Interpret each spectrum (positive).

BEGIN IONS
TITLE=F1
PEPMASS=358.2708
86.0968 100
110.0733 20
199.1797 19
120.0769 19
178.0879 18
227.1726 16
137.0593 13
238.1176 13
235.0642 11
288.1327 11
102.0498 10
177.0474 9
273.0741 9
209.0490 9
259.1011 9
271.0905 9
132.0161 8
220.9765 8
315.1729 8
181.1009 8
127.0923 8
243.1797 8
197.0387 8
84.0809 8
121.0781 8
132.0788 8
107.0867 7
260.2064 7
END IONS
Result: The ion is C18H36N3O4+. A better scan would help confirm this. Observed at 166 s.
Ranked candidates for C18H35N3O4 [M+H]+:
Leu-leu-leu, CC(C)CC(N)C(=O)NC(CC(C)C)C(=O)NC(CC(C)C)C(=O)O, p=29%
Ile-Ile-Ile, CCC(C)C(N)C(=O)NC(C(=O)NC(C(=O)O)C(C)CC)C(C)CC, p=9%
Leu-Ile-Ile, CCC(C)C(NC(=O)C(NC(=O)C(N)CC(C)C)C(C)CC)C(=O)O, p=5%
Leu-Leu-Ile, CCC(C)C(NC(=O)C(CC(C)C)NC(=O)C(N)CC(C)C)C(=O)O, p=4%
Ile-Ile-Leu, CCC(C)C(N)C(=O)NC(C(=O)NC(CC(C)C)C(=O)O)C(C)CC, p=3%
not listed, p=50%
Fragment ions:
84.0809 C5H10N+
86.0968 C5H12N+
120.0769 C3H10N3O2+
137.0593 C8H9O2+
181.1009 C14H13+
199.1797 C11H23N2O+

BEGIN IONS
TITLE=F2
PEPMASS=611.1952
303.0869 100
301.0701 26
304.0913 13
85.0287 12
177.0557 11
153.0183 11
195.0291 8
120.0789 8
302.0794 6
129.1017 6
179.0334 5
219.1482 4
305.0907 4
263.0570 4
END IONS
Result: [M+H]+ of C28H34O15; a weak lead is Hesperidin, COc1ccc(C2CC(=O)c3c(O)cc(OC4OC(COC5OC(C)C(O)C(O)C5O)C(O)C(O)C4O)cc3O2)cc1O or something close to it. Likely class: Flavonoids. Observed at 171 s.
Ranked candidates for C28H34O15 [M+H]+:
Hesperidin, COc1ccc(C2CC(=O)c3c(O)cc(OC4OC(COC5OC(C)C(O)C(O)C5O)C(O)C(O)C4O)cc3O2)cc1O, p=51%
Neohesperidin, COc1ccc(C2CC(=O)c3c(O)cc(OC4OC(CO)C(O)C(O)C4OC4OC(C)C(O)C(O)C4O)cc3O2)cc1O, p=15%
not listed, p=34%
Fragment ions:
85.0287 C4H5O2+
153.0183 C7H5O4+
179.0334 C9H7O4+
195.0291 C9H7O5+
301.0701 C16H13O6+
303.0869 C16H15O6+

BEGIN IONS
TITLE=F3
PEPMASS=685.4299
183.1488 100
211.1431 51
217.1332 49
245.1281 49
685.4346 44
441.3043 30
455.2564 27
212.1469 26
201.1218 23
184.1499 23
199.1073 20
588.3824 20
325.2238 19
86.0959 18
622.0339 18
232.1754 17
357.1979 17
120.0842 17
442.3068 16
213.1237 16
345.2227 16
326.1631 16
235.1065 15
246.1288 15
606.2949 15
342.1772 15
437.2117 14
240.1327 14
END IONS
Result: [M+H]+ of C36H56N6O7; a weak lead is CCC(C)C(NC(=O)C(NC(=O)C1CCCN1C(=O)C(Cc1ccccc1)NC(=O)C1CCCN1)C(C)CC)C(=O)NC(C(=O)O)C(C)C or something close to it. Likely class: Polypeptides. A better scan would help confirm this. Observed at 200 s.
Ranked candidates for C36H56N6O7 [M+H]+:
CCC(C)C(NC(=O)C(NC(=O)C1CCCN1C(=O)C(Cc1ccccc1)NC(=O)C1CCCN1)C(C)CC)C(=O)NC(C(=O)O)C(C)C, p=14%
not listed, p=86%
Fragment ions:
86.0959 C5H12N+
183.1488 C10H19N2O+
199.1073 C9H15N2O3+
211.1431 C11H19N2O2+
213.1237 C10H17N2O3+
217.1332 C13H17N2O+
232.1754 C9H22N5O2+
245.1281 C14H17N2O2+
342.1772 C14H24N5O5+
357.1979 C24H25N2O+
437.2117 C19H29N6O6+
441.3043 C17H41N6O7+
442.3068 C26H40N3O3+
455.2564 C26H35N2O5+
685.4346 C36H57N6O7+ precursor

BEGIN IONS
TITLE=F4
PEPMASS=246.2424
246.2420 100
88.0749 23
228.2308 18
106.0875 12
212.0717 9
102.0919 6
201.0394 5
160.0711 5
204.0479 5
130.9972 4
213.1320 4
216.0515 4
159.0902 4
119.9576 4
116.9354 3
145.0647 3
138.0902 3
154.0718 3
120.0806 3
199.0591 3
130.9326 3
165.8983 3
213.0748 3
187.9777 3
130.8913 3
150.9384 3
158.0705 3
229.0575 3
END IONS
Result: The ion is C14H32NO2+. Observed at 219 s.

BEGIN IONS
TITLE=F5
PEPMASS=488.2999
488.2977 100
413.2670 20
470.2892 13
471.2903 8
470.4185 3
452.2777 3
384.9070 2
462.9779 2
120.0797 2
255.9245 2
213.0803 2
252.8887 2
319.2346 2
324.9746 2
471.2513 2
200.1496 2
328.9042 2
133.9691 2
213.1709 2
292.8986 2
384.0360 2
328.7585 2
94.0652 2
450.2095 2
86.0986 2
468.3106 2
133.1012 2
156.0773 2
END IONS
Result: [M+Na]+ of C26H43NO6; a weak lead is glycocholic acid, CC(CCC(=O)NCC(=O)O)C1CCC2C3C(O)CC4CC(O)CCC4(C)C3CC(O)C12C or something close to it. Observed at 254 s.

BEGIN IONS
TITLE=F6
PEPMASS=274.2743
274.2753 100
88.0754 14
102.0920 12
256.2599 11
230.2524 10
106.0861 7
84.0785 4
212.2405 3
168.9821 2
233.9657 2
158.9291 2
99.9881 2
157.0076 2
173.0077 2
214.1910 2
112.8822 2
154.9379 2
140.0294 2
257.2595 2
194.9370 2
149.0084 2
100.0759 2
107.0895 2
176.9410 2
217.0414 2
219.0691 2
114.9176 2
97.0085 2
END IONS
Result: [M+H]+ of C16H35NO2; a weak lead is Lauryldiethanolamine, CCCCCCCCCCCCN(CCO)CCO or something close to it. Observed at 262 s.

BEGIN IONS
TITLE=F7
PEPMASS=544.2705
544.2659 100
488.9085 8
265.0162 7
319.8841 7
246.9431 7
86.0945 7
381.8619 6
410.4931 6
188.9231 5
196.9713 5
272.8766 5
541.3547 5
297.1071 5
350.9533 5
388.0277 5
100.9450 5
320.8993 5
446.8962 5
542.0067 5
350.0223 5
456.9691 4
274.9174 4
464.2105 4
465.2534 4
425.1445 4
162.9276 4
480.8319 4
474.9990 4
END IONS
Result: Tentative composition C31H39NNaO6+. A better scan would help confirm this. Observed at 284 s.

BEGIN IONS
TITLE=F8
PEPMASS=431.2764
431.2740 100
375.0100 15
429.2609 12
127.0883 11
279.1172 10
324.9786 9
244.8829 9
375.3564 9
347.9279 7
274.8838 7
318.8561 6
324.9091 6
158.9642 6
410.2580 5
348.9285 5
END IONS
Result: The ion is C24H40NaO5+. A better scan would help confirm this. Observed at 288 s.

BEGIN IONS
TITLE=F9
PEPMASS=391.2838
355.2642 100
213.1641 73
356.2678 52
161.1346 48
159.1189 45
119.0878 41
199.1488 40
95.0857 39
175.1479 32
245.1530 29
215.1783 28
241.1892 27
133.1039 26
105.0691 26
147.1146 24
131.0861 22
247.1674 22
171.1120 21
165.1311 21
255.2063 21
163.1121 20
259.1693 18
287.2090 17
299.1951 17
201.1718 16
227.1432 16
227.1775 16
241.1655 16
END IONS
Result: The ion is C24H39O4+. A better scan would help confirm this. Observed at 289 s.

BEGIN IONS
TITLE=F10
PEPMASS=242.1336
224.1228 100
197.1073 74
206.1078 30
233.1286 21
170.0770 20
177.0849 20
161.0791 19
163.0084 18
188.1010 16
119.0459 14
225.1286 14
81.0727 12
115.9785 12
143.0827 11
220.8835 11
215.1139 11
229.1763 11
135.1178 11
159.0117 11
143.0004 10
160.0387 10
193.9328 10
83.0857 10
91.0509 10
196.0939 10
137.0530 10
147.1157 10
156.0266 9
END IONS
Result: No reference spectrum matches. No formula scored well. Losses from the precursor: H2O to 224.1228, 3 H2O to 188.1010. Fragments with one fitting formula: 83.0857 C6H11+. Observed at 290 s.

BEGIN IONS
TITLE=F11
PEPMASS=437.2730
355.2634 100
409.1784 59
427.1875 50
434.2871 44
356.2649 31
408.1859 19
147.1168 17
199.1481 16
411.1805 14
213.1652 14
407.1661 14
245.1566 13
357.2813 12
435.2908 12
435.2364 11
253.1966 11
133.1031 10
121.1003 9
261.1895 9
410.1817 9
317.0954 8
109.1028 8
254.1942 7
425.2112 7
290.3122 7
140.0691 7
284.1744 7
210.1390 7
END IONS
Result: Tentative composition C25H41O4S+. A better scan would help confirm this. Much of the strong signal is not assigned to this ion. Observed at 294 s.

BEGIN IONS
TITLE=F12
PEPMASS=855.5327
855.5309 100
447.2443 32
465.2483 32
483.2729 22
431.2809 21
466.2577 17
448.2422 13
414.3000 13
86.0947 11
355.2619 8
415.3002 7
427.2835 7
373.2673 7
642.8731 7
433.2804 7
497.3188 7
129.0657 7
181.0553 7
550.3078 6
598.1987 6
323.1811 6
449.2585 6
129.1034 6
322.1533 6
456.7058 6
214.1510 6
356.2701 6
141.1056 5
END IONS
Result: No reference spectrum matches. No formula scored well. Fragments with one fitting formula: 129.0657 C5H9N2O2+. Observed at 296 s.

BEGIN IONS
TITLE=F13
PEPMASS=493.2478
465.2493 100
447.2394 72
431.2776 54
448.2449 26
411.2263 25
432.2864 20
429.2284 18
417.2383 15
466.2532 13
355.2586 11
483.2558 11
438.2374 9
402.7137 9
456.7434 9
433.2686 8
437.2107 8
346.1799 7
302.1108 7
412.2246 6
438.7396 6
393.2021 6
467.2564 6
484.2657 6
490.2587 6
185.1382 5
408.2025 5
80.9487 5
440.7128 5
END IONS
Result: Tentative composition C27H33N4O5+. A better scan would help confirm this. Observed at 296 s.
Fragment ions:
346.1799 C23H24NO2+
411.2263 C24H31N2O4+
429.2284 C26H29N4O2+
438.2374 C25H32N3O4+
447.2394 C26H31N4O3+
465.2493 C26H33N4O4+

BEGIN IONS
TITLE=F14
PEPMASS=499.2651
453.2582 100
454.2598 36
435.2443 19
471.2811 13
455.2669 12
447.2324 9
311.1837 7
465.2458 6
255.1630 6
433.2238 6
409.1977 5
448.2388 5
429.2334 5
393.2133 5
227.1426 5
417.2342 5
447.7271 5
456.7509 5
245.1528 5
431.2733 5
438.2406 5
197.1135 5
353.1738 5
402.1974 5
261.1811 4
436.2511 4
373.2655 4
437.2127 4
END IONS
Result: Tentative composition C27H40NaO7+. A better scan would help confirm this. Observed at 296 s.

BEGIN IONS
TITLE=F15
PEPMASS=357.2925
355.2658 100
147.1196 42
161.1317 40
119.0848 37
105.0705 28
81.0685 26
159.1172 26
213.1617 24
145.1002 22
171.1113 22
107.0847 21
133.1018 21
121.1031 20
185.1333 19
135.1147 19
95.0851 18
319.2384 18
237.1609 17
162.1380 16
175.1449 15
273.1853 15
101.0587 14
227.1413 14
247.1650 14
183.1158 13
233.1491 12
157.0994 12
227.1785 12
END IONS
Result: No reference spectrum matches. No formula scored well. Fragments with one fitting formula: 159.1172 C12H15+, 145.1002 C11H13+, 133.1018 C10H13+, 119.0848 C9H11+, 107.0847 C8H11+, 105.0705 C8H9+, 95.0851 C7H11+. Observed at 304 s.

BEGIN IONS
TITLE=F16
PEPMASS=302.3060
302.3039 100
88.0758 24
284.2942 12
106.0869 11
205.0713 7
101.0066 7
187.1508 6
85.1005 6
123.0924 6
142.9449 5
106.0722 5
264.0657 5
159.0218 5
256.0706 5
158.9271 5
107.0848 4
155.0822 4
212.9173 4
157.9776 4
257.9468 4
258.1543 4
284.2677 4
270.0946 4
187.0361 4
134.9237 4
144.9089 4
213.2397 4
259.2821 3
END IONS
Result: The ion is C18H40NO2+. Observed at 306 s.

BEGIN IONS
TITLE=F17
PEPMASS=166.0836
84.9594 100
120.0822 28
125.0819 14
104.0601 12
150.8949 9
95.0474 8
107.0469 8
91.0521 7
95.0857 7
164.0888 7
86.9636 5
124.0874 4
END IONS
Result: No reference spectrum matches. No formula scored well. Fragments with one fitting formula: 125.0819 C5H9N4+, 95.0857 C7H11+. Observed at 317 s.

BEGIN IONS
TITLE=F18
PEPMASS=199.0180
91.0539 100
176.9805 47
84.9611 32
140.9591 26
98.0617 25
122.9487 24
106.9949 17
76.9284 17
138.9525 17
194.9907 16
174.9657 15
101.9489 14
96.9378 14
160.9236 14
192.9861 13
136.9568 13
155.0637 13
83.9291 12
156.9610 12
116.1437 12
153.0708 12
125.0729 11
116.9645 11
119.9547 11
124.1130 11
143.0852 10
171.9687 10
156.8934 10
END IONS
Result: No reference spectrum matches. No formula scored well. Observed at 322 s.

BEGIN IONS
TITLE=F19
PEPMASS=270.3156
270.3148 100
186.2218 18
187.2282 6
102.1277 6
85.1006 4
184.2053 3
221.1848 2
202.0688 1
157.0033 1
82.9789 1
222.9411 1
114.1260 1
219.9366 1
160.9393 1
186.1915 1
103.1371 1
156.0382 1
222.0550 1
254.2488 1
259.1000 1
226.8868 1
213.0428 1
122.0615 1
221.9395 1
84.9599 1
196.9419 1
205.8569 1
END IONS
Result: The ion is C18H40N+. A better scan would help confirm this. Observed at 324 s.
Fragment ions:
85.1006 C6H13+
102.1277 C6H16N+
184.2053 C12H26N+
186.2218 C12H28N+
270.3148 C18H40N+ precursor

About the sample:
Instrument: maXis
Sample: method: polar C18 reverse phase, positive ESI, maXis Q-ToF; run type: medium control; medium: fecal culture medium with bile salts; extract: methanol; time: 72 h anaerobic incubation
Title: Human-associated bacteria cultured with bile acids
